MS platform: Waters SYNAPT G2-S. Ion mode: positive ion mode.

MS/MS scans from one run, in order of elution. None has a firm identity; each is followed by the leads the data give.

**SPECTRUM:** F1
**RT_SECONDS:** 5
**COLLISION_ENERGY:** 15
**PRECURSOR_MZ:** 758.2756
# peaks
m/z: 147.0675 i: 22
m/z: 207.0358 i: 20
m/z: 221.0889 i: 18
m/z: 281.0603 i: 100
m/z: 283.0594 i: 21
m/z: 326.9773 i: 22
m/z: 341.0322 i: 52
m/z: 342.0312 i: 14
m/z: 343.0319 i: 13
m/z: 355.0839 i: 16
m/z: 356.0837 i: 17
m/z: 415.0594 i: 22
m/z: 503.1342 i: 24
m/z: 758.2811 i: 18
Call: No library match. No formula scored well.

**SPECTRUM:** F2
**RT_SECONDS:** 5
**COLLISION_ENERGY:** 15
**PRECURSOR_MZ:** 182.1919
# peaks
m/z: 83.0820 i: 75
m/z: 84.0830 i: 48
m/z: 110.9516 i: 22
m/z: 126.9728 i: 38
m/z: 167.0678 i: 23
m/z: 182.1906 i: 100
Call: Ion formula C12H24N+; adduct and structure open. This scan alone may not settle the call. Some main peaks are unassigned, so the spectrum may be mixed.

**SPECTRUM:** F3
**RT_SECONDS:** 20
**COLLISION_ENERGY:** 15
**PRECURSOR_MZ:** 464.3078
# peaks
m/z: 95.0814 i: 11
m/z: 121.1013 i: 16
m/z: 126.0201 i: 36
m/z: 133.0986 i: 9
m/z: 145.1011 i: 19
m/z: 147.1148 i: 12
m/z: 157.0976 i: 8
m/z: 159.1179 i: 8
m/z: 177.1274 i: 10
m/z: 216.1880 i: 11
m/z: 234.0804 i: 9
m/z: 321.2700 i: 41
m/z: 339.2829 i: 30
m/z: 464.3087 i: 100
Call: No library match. No formula scored well. Low-mass fragments fit 121.1013 C9H13+.
